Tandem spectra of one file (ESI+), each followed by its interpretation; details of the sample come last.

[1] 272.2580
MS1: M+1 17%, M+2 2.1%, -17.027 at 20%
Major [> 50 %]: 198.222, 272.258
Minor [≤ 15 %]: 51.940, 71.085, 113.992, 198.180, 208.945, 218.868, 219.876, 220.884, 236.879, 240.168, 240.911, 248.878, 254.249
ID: Likely formula C16H33NO2 ([M+H]+, ion C16H34NO2+). Confidence 0.87. Eluted at 10.4 min. Energy setting: 40.
Possible structures for C16H33NO2 [M+H]+ (probability): 10% 3-(dodecylamino)-2-methylpropanoic acid, CCCCCCCCCCCCNCC(C)C(=O)O; 90% not listed
Peak assignments: 272.258 C16H34NO2+ (precursor); 254.249 C16H32NO+ loss of H2O; 198.222 C13H28N+ loss of C3H6O2; 71.085 C5H11+

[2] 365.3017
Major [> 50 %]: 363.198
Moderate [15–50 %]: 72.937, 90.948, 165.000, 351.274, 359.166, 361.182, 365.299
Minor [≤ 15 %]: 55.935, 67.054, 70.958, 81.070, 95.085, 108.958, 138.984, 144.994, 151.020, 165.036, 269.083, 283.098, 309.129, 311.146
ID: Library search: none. Formula: undetermined. By mass alone: 95.085 C7H11+, 81.070 C6H9+, 67.054 C5H7+. The spectrum may be mixed. Eluted at 10.3 min. Energy setting: 40.

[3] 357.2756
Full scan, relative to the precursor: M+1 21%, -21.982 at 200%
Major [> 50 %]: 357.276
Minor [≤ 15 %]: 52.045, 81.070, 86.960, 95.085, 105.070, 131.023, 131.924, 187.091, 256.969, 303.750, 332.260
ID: The ion is C22H38NaO2+. This ion alone may not settle the call. Eluted at 10.4 min. Energy setting: 40.

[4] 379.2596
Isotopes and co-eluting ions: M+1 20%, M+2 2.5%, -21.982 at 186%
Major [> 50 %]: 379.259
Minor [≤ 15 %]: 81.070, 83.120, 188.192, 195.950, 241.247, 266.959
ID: The ion is C24H36NaO2+. This ion alone may not settle the call. Eluted at 10.2 min. Energy setting: 40.

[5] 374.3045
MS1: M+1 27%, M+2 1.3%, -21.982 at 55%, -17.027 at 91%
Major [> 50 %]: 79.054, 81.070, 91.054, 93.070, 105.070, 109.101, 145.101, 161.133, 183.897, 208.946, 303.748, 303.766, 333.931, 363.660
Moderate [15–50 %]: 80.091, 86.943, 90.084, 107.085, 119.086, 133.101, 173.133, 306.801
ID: Tentative composition C24H40NO2+. Confidence 0.80. Eluted at 10.2 min. Energy setting: 40.
Peak assignments: 173.133 C13H17+; 161.133 C12H17+; 145.101 C11H13+; 133.101 C10H13+; 119.086 C9H11+; 109.101 C8H13+; 107.085 C8H11+; 105.070 C8H9+; 93.070 C7H9+; 91.054 C7H7+; 81.070 C6H9+; 79.054 C6H7+

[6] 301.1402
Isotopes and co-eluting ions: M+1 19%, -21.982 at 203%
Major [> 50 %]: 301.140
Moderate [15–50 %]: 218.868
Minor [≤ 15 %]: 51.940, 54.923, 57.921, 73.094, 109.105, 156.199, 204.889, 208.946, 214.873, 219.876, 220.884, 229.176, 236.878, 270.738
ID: The ion is C16H22NaO4+. This ion alone may not settle the call. Eluted at 10.4 min. Energy setting: 40.

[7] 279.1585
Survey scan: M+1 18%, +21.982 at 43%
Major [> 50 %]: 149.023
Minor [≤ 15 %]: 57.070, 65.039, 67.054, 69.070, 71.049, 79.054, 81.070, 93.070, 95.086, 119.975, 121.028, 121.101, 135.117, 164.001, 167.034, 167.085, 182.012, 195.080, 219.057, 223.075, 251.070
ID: Likely formula C16H22O4 ([M+H]+, ion C16H23O4+). Class: Benzene and substituted derivatives. Confidence 0.96. Eluted at 10.4 min. Energy setting: 40.
Possible structures for C16H22O4 [M+H]+ (probability): 30% Dibutyl phthalate, CCCCOC(=O)c1ccccc1C(=O)OCCCC; 8% Diisobutyl phthalate, CC(C)COC(=O)c1ccccc1C(=O)OCC(C)C; 62% not listed
Peak assignments: 149.023 C8H5O3+; 121.028 C7H5O2+; 81.070 C6H9+; 57.070 C4H9+

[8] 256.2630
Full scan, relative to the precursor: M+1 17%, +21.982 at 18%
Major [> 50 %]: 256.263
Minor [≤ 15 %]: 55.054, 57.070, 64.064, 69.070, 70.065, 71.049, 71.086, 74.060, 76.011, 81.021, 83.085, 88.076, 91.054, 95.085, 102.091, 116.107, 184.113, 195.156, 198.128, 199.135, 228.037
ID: [M+H]+ of C16H33NO; a weak lead is Palmitamide, CCCCCCCCCCCCCCCC(N)=O or something close to it. Class: Fatty Acyls. Confidence 0.66. Eluted at 10.4 min. Energy setting: 40.
Possible structures for C16H33NO [M+H]+ (probability): 66% Palmitamide, CCCCCCCCCCCCCCCC(N)=O; 34% not listed
Peak assignments: 256.263 C16H34NO+ (precursor); 116.107 C6H14NO+; 102.091 C5H12NO+; 95.085 C7H11+; 88.076 C4H10NO+; 83.085 C6H11+; 74.060 C3H8NO+; 71.086 C5H11+; 71.049 C4H7O+; 70.065 C4H8N+; 69.070 C5H9+; 57.070 C4H9+; 55.054 C4H7+

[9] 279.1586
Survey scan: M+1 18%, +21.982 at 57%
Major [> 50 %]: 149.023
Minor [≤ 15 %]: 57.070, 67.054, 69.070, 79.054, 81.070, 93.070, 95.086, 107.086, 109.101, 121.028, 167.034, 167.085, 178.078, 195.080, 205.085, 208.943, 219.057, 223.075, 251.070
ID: Likely formula C16H22O4 ([M+H]+, ion C16H23O4+). Class: Benzene and substituted derivatives. Confidence 0.98. Eluted at 10.3 min. Energy setting: 40.
Possible structures for C16H22O4 [M+H]+ (probability): 30% Dibutyl phthalate, CCCCOC(=O)c1ccccc1C(=O)OCCCC; 8% Diisobutyl phthalate, CC(C)COC(=O)c1ccccc1C(=O)OCC(C)C; 62% not listed
Peak assignments: 149.023 C8H5O3+; 57.070 C4H9+

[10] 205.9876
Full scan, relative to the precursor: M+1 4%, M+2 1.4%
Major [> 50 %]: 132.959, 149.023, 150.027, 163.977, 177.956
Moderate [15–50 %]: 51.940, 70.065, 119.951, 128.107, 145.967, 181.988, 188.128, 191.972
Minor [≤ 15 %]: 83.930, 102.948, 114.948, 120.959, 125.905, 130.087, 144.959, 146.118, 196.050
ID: Likely inorganic or metal-containing ion. Confidence 0.80. Eluted at 10.4 min. Energy setting: 40.

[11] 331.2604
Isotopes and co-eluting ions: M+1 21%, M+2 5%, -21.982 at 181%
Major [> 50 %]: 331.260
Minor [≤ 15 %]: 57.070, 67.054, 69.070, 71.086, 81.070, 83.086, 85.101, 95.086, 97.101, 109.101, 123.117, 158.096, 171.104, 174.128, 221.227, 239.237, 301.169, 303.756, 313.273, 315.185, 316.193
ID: The ion is C20H36NaO2+. This ion alone may not settle the call. Eluted at 10.3 min. Energy setting: 40.

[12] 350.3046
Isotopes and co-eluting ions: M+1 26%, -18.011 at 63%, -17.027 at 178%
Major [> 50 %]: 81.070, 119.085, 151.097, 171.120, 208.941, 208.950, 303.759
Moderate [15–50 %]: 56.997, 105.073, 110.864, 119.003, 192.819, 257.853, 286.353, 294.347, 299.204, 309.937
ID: Tentative composition C22H40NO2+. Much of the strong signal is not assigned to this ion. Eluted at 10.3 min. Energy setting: 40.

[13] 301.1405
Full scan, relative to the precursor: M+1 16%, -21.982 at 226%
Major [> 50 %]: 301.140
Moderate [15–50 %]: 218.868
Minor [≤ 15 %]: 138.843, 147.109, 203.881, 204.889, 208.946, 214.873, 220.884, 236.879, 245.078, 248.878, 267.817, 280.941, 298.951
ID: The ion is C16H22NaO4+. This ion alone may not settle the call. Eluted at 10.4 min. Energy setting: 40.

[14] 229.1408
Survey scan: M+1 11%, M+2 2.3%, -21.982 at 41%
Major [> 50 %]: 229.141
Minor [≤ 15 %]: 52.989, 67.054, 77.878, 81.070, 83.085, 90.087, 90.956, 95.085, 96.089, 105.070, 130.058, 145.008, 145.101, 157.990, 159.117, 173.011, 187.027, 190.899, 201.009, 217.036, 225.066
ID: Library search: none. Formula: undetermined. Eluted at 10.2 min. Energy setting: 40.

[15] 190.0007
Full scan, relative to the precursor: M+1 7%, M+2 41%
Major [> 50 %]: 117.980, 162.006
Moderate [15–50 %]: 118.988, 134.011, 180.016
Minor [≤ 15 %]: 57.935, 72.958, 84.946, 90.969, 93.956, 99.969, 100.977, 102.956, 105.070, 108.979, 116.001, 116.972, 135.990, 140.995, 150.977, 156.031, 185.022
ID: Reads as nickel adduct ion (NiC5H10NO3+). Confidence 0.84. Eluted at 10.4 min. Energy setting: 40.

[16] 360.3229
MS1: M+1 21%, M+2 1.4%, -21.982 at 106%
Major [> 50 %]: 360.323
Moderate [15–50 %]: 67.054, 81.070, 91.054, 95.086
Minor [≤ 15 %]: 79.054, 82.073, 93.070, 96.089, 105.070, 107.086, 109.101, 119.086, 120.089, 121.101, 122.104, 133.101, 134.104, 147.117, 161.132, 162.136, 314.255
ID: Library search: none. Formula: undetermined. By mass alone: 147.117 C11H15+, 133.101 C10H13+, 121.101 C9H13+, 119.086 C9H11+, 109.101 C8H13+, 107.086 C8H11+, 105.070 C8H9+, 95.086 C7H11+, 93.070 C7H9+, 91.054 C7H7+, 81.070 C6H9+, 79.054 C6H7+, 67.054 C5H7+. Eluted at 10.3 min. Energy setting: 40.

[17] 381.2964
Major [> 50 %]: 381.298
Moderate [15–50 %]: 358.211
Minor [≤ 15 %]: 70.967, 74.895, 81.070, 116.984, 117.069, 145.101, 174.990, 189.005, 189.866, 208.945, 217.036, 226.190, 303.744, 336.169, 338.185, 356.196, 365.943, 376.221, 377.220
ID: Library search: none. Formula: undetermined. By mass alone: 145.101 C11H13+, 117.069 C9H9+, 81.070 C6H9+. The spectrum may be mixed. Eluted at 10.3 min. Energy setting: 40.

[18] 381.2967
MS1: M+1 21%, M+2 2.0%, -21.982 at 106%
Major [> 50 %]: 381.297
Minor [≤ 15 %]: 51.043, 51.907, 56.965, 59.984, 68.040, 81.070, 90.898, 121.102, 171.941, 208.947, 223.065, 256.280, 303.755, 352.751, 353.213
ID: The ion is C21H42NaO4+. This ion alone may not settle the call. Eluted at 10.2 min. Energy setting: 40.

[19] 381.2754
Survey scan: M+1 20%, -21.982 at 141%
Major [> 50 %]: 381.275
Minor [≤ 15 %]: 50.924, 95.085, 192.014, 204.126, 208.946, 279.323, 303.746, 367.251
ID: Tentative composition C24H38NaO2+. This ion alone may not settle the call. Eluted at 10.4 min. Energy setting: 40.

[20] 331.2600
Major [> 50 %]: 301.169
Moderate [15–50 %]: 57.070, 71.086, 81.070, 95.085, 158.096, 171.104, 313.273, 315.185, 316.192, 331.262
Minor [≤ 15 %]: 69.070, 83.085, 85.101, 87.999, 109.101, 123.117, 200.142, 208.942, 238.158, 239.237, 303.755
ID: The ion is C20H36NaO2+. This ion alone may not settle the call. The spectrum may be mixed. Eluted at 10.3 min. Energy setting: 40.

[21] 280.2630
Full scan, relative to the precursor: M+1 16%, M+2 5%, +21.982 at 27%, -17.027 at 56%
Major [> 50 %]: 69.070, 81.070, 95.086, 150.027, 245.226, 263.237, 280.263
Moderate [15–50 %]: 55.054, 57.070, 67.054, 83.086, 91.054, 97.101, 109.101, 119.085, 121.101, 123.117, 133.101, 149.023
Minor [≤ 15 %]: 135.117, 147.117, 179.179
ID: A weak lead: FA 18:2 amide, C18H33NO, [M+H]+. Confidence 0.65. Eluted at 10.3 min. Energy setting: 40.
Peak assignments: 280.263 C18H34NO+ (precursor); 263.237 C18H31O+ loss of NH3; 245.226 C18H29+ loss of H2O + NH3; 179.179 C13H23+; 147.117 C11H15+; 135.117 C10H15+; 133.101 C10H13+; 123.117 C9H15+; 121.101 C9H13+; 119.085 C9H11+; 109.101 C8H13+; 97.101 C7H13+; 95.086 C7H11+; 91.054 C7H7+; 83.086 C6H11+; 81.070 C6H9+; 69.070 C5H9+; 67.054 C5H7+; 57.070 C4H9+; 55.054 C4H7+

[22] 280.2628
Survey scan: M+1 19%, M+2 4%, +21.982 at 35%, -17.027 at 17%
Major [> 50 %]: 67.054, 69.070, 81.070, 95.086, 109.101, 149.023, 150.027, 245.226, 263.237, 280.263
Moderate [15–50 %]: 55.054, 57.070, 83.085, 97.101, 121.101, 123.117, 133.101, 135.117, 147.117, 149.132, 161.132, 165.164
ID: A weak lead: FA 18:2 amide, C18H33NO, [M+H]+. Confidence 0.65. Eluted at 10.4 min. Energy setting: 40.
Peak assignments: 280.263 C18H34NO+ (precursor); 263.237 C18H31O+ loss of NH3; 245.226 C18H29+ loss of H2O + NH3; 165.164 C12H21+; 149.132 C11H17+; 147.117 C11H15+; 135.117 C10H15+; 133.101 C10H13+; 123.117 C9H15+; 121.101 C9H13+; 109.101 C8H13+; 97.101 C7H13+; 95.086 C7H11+; 83.085 C6H11+; 81.070 C6H9+; 69.070 C5H9+; 67.054 C5H7+; 57.070 C4H9+; 55.054 C4H7+

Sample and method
Organism or sample type: Homo sapiens
Acquired on: Thermo Q Exactive HF-X Orbitrap
Sample: treatment: beta-glucan; material: monocytes (cultured cells); method: reversed phase C18, positive mode; sample source: Cultured cells; chromatography: Reversed phase; ACQUITY UPLC BEH C18 (100 x 2.1mm,1.7um)
Title: Lactate activates trained immunity by fueling the tricarboxylic acid cycle and regulating histone lactylation
